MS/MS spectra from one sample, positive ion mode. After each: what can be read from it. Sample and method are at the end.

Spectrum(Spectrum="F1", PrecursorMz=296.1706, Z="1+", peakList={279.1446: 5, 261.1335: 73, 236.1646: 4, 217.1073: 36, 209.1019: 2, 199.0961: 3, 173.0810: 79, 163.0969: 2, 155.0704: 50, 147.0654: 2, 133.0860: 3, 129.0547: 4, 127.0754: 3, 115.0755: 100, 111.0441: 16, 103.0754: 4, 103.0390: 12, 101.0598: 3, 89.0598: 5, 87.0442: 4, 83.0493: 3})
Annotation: Tentatively O=C(CCCCC(=O)OCCOCCO)OCCO or a related isomer (C12H22O7, [M+NH4]+). (p = 0.51). Retention time: 233 s.
Possible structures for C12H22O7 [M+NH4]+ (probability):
18% O=C(CCCCC(=O)OCCOCCO)OCCO
7% 6-[2-[2-(2-hydroxyethoxy)ethoxy]ethoxy]-6-oxohexanoic acid, O=C(O)CCCCC(=O)OCCOCCOCCO
75% none of these
Peaks:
89.0598 C4H9O2+
103.0390 C4H7O3+
111.0441 C6H7O2+
115.0755 C6H11O2+
129.0547 C6H9O3+
155.0704 C8H11O3+
217.1073 C10H17O5+ loss of C2H9NO2
261.1335 C12H21O6+ loss of H2O + NH3
279.1446 C12H23O7+ loss of NH3

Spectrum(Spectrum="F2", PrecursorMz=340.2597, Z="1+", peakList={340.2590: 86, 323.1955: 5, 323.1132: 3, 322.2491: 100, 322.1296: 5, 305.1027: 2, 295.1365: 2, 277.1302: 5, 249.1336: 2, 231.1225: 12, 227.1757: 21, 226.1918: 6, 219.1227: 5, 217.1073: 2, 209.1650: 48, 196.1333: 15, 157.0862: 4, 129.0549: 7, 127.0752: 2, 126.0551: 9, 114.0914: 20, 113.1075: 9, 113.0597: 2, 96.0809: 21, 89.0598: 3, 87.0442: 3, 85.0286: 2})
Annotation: [M+H]+ of C18H33N3O3, probably O=C1CCCCCNC(=O)CCCCCNC(=O)CCCCCN1. Likely class: Lactams. (p = 0.72). Retention time: 233 s.
Possible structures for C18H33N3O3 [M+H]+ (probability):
72% O=C1CCCCCNC(=O)CCCCCNC(=O)CCCCCN1
28% none of these
Peaks:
96.0809 C6H10N+
113.1075 C6H13N2+
114.0914 C6H12NO+
126.0551 C6H8NO2+
129.0549 C6H9O3+
157.0862 C8H13O3+
196.1333 C11H18NO2+
209.1650 C12H21N2O+
226.1918 C12H24N3O+
227.1757 C12H23N2O2+
322.2491 C18H32N3O2+ loss of H2O
340.2590 precursor

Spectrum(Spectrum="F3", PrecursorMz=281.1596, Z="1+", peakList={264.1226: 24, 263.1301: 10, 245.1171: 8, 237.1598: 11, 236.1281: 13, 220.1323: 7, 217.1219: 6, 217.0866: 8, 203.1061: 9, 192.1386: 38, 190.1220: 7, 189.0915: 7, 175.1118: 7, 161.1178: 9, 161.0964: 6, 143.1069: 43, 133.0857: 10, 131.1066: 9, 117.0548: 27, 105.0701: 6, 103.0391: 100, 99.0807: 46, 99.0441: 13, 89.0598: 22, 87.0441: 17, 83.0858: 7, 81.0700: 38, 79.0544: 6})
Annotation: Ion formula probably C12H25O7+. (p = 0.56). Retention time: 240 s.
Peaks:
79.0544 C6H7+
81.0700 C6H9+
83.0858 C6H11+
87.0441 C4H7O2+
89.0598 C4H9O2+
99.0441 C5H7O2+
99.0807 C6H11O+
103.0391 C4H7O3+
105.0701 C8H9+
117.0548 C5H9O3+
131.1066 C7H15O2+
133.0857 C6H13O3+
143.1069 C8H15O2+
161.0964 C11H13O+
161.1178 C8H17O3+

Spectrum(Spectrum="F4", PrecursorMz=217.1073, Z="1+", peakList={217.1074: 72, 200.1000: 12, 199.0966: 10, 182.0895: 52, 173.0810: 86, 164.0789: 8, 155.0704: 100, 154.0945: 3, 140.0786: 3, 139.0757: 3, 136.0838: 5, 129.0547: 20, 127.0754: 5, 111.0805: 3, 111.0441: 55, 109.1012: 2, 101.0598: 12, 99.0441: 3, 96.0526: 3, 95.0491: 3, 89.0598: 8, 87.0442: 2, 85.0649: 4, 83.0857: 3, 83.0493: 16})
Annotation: Tentatively Lactone G (AA-DEG), O=C1CCCCC(=O)OCCOCCO1 or a related isomer (C10H16O5, [M+H]+). (p = 0.60). Retention time: 233 s.
Possible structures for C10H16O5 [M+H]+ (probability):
42% Lactone G (AA-DEG), O=C1CCCCC(=O)OCCOCCO1
58% none of these
Peaks:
83.0493 C5H7O+
89.0598 C4H9O2+
101.0598 C5H9O2+
111.0441 C6H7O2+
127.0754 C7H11O2+ loss of C3H6O3
129.0547 C6H9O3+ loss of C4H8O2
155.0704 C8H11O3+ loss of C2H6O2
173.0810 C8H13O4+ loss of C2H4O
199.0966 C10H15O4+ loss of H2O
217.1074 precursor

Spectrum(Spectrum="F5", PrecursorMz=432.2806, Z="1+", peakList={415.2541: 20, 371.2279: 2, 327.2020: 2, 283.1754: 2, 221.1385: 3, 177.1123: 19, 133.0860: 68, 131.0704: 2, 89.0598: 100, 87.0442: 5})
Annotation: [M+NH4]+ of C18H38O10, probably Nonaethylene glycol, OCCOCCOCCOCCOCCOCCOCCOCCOCCO. Likely class: Organooxygen compounds. (p = 0.88). Retention time: 235 s.
Possible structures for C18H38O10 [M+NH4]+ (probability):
88% Nonaethylene glycol, OCCOCCOCCOCCOCCOCCOCCOCCOCCO
12% none of these
Peaks:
87.0442 C4H7O2+
89.0598 C4H9O2+ (piece *CCOCCO)
133.0860 C6H13O3+ (piece *CCOCCOCCO)
177.1123 C8H17O4+ (piece *CCOCCOCCOCCO)
415.2541 C18H39O10+ loss of NH3

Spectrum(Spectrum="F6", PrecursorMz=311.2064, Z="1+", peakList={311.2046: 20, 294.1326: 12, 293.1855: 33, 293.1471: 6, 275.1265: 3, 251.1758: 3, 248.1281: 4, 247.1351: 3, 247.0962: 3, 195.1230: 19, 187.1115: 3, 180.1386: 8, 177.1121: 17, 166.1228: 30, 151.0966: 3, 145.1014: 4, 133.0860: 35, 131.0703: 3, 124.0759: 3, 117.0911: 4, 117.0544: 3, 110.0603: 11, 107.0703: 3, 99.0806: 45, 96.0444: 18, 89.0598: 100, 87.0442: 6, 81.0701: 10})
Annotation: Likely formula C14H30O7 ([M+H]+, ion C14H31O7+). This scan alone may not settle the call. (p = 0.89). Retention time: 238 s.
Possible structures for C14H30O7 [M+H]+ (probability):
39% CCC(CO)(CO)COCCOCCOCCOCCO
61% none of these
Peaks:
81.0701 C6H9+
87.0442 C4H7O2+
89.0598 C4H9O2+
99.0806 C6H11O+
133.0860 C6H13O3+
177.1121 C8H17O4+
195.1230 C8H19O5+
311.2046 precursor

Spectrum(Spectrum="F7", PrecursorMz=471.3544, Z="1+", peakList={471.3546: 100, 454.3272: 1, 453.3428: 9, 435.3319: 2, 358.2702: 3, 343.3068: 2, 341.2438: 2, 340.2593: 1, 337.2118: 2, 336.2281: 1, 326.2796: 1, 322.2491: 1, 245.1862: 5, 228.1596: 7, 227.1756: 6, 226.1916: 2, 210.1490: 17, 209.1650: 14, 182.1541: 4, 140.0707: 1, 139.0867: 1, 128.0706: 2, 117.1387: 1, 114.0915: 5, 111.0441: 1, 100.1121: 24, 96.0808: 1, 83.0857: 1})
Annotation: Tentatively NCCCCCCNC(=O)CCCCC(=O)NCCCCCCNC(=O)CCCCC(=O)O or a related isomer (C24H46N4O5, [M+H]+). (p = 0.52). Retention time: 235 s.
Possible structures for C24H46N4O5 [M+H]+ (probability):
40% NCCCCCCNC(=O)CCCCC(=O)NCCCCCCNC(=O)CCCCC(=O)O
60% none of these
Peaks:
83.0857 C6H11+
96.0808 C6H10N+
100.1121 C6H14N+
111.0441 C6H7O2+
114.0915 C6H12NO+
117.1387 C6H17N2+
128.0706 C6H10NO2+
139.0867 C7H11N2O+
182.1541 C11H20NO+
209.1650 C12H21N2O+
210.1490 C12H20NO2+
226.1916 C12H24N3O+
227.1756 C12H23N2O2+
228.1596 C12H22NO3+
245.1862 C12H25N2O3+
322.2491 C18H32N3O2+
326.2796 C18H36N3O2+
340.2593 C18H34N3O3+
341.2438 C18H33N2O4+
343.3068 C18H39N4O2+
358.2702 C18H36N3O4+
435.3319 C24H43N4O3+ loss of 2 H2O
453.3428 C24H45N4O4+ loss of H2O
471.3546 precursor

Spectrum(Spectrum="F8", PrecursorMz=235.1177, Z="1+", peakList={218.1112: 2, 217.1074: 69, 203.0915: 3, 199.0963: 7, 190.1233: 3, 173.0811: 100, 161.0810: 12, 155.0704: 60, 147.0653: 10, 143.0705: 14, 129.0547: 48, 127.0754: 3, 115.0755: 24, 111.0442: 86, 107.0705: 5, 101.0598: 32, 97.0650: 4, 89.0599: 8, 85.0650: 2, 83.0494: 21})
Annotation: [M+H]+ of C10H18O6; best candidate, uncertain: 6-[2-(2-hydroxyethoxy)ethoxy]-6-oxohexanoic acid, O=C(O)CCCCC(=O)OCCOCCO. Likely class: Hydroxy acids and derivatives. (p = 0.53). Retention time: 236 s.
Possible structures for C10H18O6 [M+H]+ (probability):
53% 6-[2-(2-hydroxyethoxy)ethoxy]-6-oxohexanoic acid, O=C(O)CCCCC(=O)OCCOCCO
18% bis(2-hydroxyethyl) hexanedioate, O=C(CCCCC(=O)OCCO)OCCO
29% none of these
Peaks:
83.0494 C5H7O+
89.0599 C4H9O2+
97.0650 C6H9O+
101.0598 C5H9O2+
107.0705 C4H11O3+
111.0442 C6H7O2+
115.0755 C6H11O2+
129.0547 C6H9O3+
143.0705 C7H11O3+ loss of C3H8O3
147.0653 C6H11O4+ loss of C4H8O2
155.0704 C8H11O3+ loss of C2H8O3
161.0810 C7H13O4+ loss of C3H6O2
173.0811 C8H13O4+ loss of C2H6O2
199.0963 C10H15O4+ loss of 2 H2O
217.1074 C10H17O5+ loss of H2O

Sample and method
MS platform: Q Exactive
Run type: blank
Title: Moorea2021 Diel PearlJam Recharge
Accession: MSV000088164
